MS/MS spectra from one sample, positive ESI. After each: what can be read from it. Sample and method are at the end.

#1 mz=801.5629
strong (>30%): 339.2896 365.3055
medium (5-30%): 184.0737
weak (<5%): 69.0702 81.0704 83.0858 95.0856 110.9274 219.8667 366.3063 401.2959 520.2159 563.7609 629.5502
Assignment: Best ion formula, uncertain: C44H82O10P+. (p = 0.60).
Peaks: 81.0704 = C6H9+; 184.0737 = C9H12O4+•; 339.2896 = C21H39O3+; 365.3055 = C23H41O3+

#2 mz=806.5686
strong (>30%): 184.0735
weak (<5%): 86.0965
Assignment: Ion C46H81NO8P+, likely [M+H]+ of C46H80NO8P; structure open. (p = 0.88).
Peaks: 184.0735 = C5H15NO4P+

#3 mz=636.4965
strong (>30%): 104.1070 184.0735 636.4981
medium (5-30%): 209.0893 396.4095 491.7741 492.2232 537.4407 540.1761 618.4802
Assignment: A weak lead: LPC 26:0, C34H70NO7P, [M+H]+. (p = 0.55).
Peaks: 104.1070 = C5H14NO+; 184.0735 = C5H15NO4P+; 636.4981 = precursor

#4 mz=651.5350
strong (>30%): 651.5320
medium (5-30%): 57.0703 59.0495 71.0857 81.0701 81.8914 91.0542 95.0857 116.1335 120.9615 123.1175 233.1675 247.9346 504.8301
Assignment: Best ion formula, uncertain: C43H71O4+. (p = 0.55).
Peaks: 57.0703 = C4H9+; 59.0495 = C3H7O+; 71.0857 = C5H11+; 81.0701 = C6H9+; 91.0542 = C7H7+; 95.0857 = C7H11+; 123.1175 = C9H15+; 651.5320 = precursor

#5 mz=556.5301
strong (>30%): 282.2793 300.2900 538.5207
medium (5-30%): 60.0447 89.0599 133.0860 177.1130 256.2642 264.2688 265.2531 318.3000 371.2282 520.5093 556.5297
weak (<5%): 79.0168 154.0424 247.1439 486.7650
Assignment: Probably Cer 34:0;O3, C34H69NO4, as [M+H]+. (p = 0.76).
Peaks: 60.0447 = C2H6NO+; 256.2642 = C16H34NO+; 264.2688 = C18H34N+; 265.2531 = C18H33O+; 282.2793 = C18H36NO+; 300.2900 = C18H38NO2+; 318.3000 = C18H40NO3+; 520.5093 = C34H66NO2+ (loss of 2 H2O); 538.5207 = C34H68NO3+ (loss of H2O); 556.5297 = precursor

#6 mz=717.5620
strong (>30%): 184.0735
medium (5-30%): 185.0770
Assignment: Probably PC O-32:2, C40H78NO7P, as [M+H]+. The selected precursor is its M+1 isotope peak. (p = 0.83).

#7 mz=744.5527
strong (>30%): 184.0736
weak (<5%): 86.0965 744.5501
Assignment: Ion C41H79NO8P+, likely [M+H]+ of C41H78NO8P; structure open. (p = 0.89).
Peaks: 184.0736 = C5H15NO4P+; 744.5501 = precursor

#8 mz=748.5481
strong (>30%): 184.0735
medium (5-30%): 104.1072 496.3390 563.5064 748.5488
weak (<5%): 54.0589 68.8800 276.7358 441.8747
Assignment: A weak lead: PC 32:1;O, C40H78NO9P, [M+H]+. (p = 0.60).
Peaks: 104.1072 = C5H14NO+; 184.0735 = C5H15NO4P+; 496.3390 = C24H51NO7P+; 748.5488 = precursor

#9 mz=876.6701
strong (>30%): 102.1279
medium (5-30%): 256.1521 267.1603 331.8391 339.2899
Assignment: Best ion formula, uncertain: C48H95NO10P+. (p = 0.75).
Peaks: 267.1603 = C15H23O4+; 339.2899 = C21H39O3+

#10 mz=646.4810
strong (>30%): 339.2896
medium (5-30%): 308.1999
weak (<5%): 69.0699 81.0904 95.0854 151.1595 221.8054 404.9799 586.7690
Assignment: Best ion formula, uncertain: C35H69NO7P+. (p = 0.79).
Peaks: 339.2896 = C21H39O3+

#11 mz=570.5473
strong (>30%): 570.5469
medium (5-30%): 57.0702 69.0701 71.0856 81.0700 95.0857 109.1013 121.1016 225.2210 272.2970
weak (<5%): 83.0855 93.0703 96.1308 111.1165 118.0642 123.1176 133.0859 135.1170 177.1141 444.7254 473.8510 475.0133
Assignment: Tentative formulas, best first: C35H72NO4+ (score 0.70, explains 76%). Under C35H72NO4+: fragments: 225.2210 C15H29O+, 135.1170 C10H15+, 123.1176 C9H15+, 121.1016 C9H13+, 111.1165 C8H15+, 109.1013 C8H13+, 95.0857 C7H11+, 93.0703 C7H9+, 83.0855 C6H11+, 81.0700 C6H9+, 71.0856 C5H11+, 69.0701 C5H9+, 57.0702 C4H9+.

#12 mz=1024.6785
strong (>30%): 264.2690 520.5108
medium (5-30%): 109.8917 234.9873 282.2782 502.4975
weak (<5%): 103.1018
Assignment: Ion C52H98NO18+, likely [M+H]+ of C52H97NO18; structure open. (p = 0.97).
Peaks: 264.2690 = C18H34N+; 282.2782 = C18H36NO+; 502.4975 = C34H64NO+
Chance of each structure for C52H97NO18 [M+H]+: CCCCCCCCCCCCCC=CC(O)C(COC1OC(CO)C(OC2OC(CO)C(OC3OC(CO)C(O)C(O)C3O)C(O)C2O)C(O)C1O)NC(=O)CCCCCCCCCCCCCCC 0.29; iGb3Cer d18:1/16:0, CCCCCCCCCCCCCC=CC(O)C(COC1OC(CO)C(OC2OC(CO)C(O)C(OC3OC(CO)C(O)C(O)C3O)C2O)C(O)C1O)NC(=O)CCCCCCCCCCCCCCC 0.09; CCCCCCCCCCCCCC=CC(O)C(COC1OC(COC2OC(COC3OC(CO)C(O)C(O)C3O)C(O)C(O)C2O)C(O)C(O)C1O)NC(=O)CCCCCCCCCCCCCCC 0.05; other 0.57

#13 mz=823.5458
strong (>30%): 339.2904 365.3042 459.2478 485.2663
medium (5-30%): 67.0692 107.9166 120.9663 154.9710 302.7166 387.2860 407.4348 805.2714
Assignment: Best ion formula, uncertain: C44H81NaO10P+.
Peaks: 339.2904 = C21H39O3+; 387.2860 = C23H40NaO3+; 459.2478 = C21H41NaO7P+

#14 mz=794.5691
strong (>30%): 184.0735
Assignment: Best ion formula, uncertain: C45H81NO8P+. (p = 0.88).
Peaks: 184.0735 = C5H15NO4P+

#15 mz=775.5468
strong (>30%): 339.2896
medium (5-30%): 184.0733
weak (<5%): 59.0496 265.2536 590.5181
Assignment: Ion C42H80O10P+, likely [M+H]+ of C42H79O10P; structure open. (p = 0.80).
Peaks: 184.0733 = C9H12O4+•; 339.2896 = C21H39O3+

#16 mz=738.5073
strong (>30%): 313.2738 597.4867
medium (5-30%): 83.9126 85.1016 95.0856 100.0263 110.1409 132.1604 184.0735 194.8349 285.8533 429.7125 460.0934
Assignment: Composition C41H73NO8P+; not identified further.

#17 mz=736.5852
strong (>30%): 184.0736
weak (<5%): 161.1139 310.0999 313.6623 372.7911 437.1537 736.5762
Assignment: Best ion formula, uncertain: C40H83NO8P+. (p = 0.71).
Peaks: 184.0736 = C5H15NO4P+

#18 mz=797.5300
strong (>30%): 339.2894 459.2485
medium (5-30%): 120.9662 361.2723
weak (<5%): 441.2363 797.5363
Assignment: Best ion formula, uncertain: C42H79NaO10P+.
Peaks: 339.2894 = C21H39O3+; 361.2723 = C21H38NaO3+; 459.2485 = C21H41NaO7P+; 797.5363 = precursor

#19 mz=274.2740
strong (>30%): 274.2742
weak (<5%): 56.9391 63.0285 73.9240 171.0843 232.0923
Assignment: Best ion formula, uncertain: C16H36NO2+.

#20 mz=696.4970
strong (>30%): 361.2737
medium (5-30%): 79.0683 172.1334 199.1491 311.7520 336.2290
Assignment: Best ion formula, uncertain: C39H71NO7P+. (p = 0.80).
Peaks: 172.1334 = C9H18NO2+; 199.1491 = C15H19+; 336.2290 = C16H35NO4P+; 361.2737 = C23H37O3+

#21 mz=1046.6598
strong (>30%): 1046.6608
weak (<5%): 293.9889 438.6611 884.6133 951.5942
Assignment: Best ion formula, uncertain: C52H97NNaO18+. (p = 0.64).
Peaks: 884.6133 = C48H86NO13+; 1046.6608 = precursor
Chance of each structure for C52H97NO18 [M+Na]+: CCCCCCCCCCCCCC=CC(O)C(COC1OC(CO)C(OC2OC(CO)C(OC3OC(CO)C(O)C(O)C3O)C(O)C2O)C(O)C1O)NC(=O)CCCCCCCCCCCCCCC 0.30; iGb3Cer d18:1/16:0, CCCCCCCCCCCCCC=CC(O)C(COC1OC(CO)C(OC2OC(CO)C(O)C(OC3OC(CO)C(O)C(O)C3O)C2O)C(O)C1O)NC(=O)CCCCCCCCCCCCCCC 0.04; other 0.66

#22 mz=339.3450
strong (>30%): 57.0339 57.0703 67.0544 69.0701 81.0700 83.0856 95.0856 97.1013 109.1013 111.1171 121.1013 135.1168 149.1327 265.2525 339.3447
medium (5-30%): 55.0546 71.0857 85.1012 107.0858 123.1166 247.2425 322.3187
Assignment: Best ion formula, uncertain: C22H44NO+. The selected precursor is its M+1 isotope peak. (p = 0.85).

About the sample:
Organism: Homo sapiens
Mass spectrometer: Thermo Q Exactive Orbitrap
Strain: LNCaP AI
Method: positive polarity, reversed-phase C18
Extract: butanol-methanol (1:1)
Material: LNCaP AI cells
This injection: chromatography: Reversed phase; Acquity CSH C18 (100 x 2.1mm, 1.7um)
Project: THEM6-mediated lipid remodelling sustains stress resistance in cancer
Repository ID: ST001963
